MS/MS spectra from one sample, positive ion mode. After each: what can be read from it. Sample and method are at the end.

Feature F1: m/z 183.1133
167.0817 (100, C8H11N2O2+ (CH4 lost)), 115.0869 (82, C5H11N2O+ (C4H4O lost)), 139.0869 (34, C7H11N2O+ (C2H4O lost)), 70.0655 (31, C4H8N+), 72.0811 (31, C4H10N+), 124.0761 (20, C7H10NO+ (C2H5NO lost)), 140.1075 (20, C8H14NO+ (HNCO lost)), 168.1022 (18), 84.9600 (16), 154.0866 (13, C8H12NO2+ (CH3N lost)), 112.0760 (13, C6H10NO+ (C3H5NO lost)), 109.0648 (13, C7H9O+ (C2H6N2O lost)), 126.0915 (12, C7H12NO+ (C2H3NO lost)), 167.1187 (12), 117.9799 (9), 114.9565 (8), 98.0603 (8, C5H8NO+ (C4H7NO lost)), 140.0708 (8, C7H10NO2+ (C2H5N lost)), 84.0811 (8, C5H10N+ (C4H5NO2 lost)), 86.0966 (7, C5H12N+ (C4H3NO2 lost)), 168.0857 (7), 129.1024 (7, C6H13N2O+ (C3H2O lost))
-> Ion formula probably C9H15N2O2+. This scan alone may not settle the call. Retention 71 s.

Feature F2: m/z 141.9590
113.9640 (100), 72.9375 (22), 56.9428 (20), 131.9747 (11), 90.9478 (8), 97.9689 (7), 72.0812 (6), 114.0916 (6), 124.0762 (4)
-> Likely iron adduct ion: FeC3H4NO2+. Retention 72 s.

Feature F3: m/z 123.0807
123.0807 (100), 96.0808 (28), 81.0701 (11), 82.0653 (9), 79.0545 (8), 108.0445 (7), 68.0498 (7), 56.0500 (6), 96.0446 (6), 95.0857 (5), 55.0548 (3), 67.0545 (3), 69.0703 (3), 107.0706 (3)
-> Ion C8H11O+, likely [M+H]+ of C8H10O; structure open. Retention 72 s.

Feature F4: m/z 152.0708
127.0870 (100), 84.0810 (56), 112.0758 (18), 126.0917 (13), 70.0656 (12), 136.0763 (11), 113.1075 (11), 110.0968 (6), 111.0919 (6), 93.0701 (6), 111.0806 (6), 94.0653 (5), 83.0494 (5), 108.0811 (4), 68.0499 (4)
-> Ion formula C8H10NO2+; adduct and structure open. Some main peaks are unassigned, so the spectrum may be mixed. Retention 73 s.

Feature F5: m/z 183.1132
114.0917 (100, C6H12NO+ (C3H3NO lost)), 167.0817 (59, C8H11N2O2+ (CH4 lost)), 168.1022 (31), 115.0872 (29, C5H11N2O+ (C4H4O lost)), 70.0656 (29, C4H8N+), 153.0662 (23, C7H9N2O2+ (C2H6 lost)), 84.9600 (20), 109.0652 (16, C7H9O+ (C2H6N2O lost)), 139.0872 (14, C7H11N2O+ (C2H4O lost)), 140.1077 (14, C8H14NO+ (HNCO lost)), 126.0554 (12, C6H8NO2+ (C3H7N lost)), 117.9799 (11), 126.0918 (10, C7H12NO+ (C2H3NO lost)), 72.0812 (10, C4H10N+), 84.0809 (10, C5H10N+ (C4H5NO2 lost)), 124.0760 (10, C7H10NO+ (C2H5NO lost)), 98.0602 (9, C5H8NO+ (C4H7NO lost)), 167.1177 (9), 112.0759 (9, C6H10NO+ (C3H5NO lost)), 125.0714 (8, C6H9N2O+ (C3H6O lost)), 82.0655 (8, C5H8N+), 115.0947 (7)
-> Ion formula probably C9H15N2O2+. Retention 73 s.

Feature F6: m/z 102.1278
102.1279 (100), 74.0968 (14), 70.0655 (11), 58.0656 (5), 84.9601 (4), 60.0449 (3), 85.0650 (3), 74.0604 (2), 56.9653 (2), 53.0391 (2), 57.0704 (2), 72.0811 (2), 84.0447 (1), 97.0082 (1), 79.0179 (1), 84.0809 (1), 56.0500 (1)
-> Ion C6H16N+, likely [M+H]+ of C6H15N; structure open. Retention 73 s.

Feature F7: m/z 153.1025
113.1076 (100), 127.0870 (59, C6H11N2O+ (C2H2 lost)), 84.0810 (31, C5H10N+ (C3H3NO lost)), 96.0810 (19, C6H10N+ (C2H3NO lost)), 138.0917 (16), 128.0904 (11), 95.0858 (7, C7H11+ (CH2N2O lost)), 130.0503 (7), 110.0605 (6, C6H8NO+ (C2H5N lost)), 98.0601 (5, C5H8NO+ (C3H5N lost)), 70.0656 (5, C4H8N+ (C4H5NO lost)), 110.0973 (5, C7H12N+ (HNCO lost)), 82.0291 (4, C4H4NO+ (C4H9N lost))
-> Ion formula probably C8H13N2O+. Retention 74 s.

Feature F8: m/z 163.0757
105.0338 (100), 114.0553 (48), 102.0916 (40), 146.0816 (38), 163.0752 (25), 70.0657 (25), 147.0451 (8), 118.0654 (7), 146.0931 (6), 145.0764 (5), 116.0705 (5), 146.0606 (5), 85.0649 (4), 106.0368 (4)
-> Fragments with one fitting formula: 118.0654 C8H8N+, 102.0916 C5H12NO+, 70.0657 C4H8N+. Retention 74 s.

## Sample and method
Organism: Homo sapiens
Acquired on: Q Exactive
This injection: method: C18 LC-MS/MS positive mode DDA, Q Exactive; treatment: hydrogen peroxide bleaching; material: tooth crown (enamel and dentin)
Dataset: phase 3 300 human teeth samples
Keywords: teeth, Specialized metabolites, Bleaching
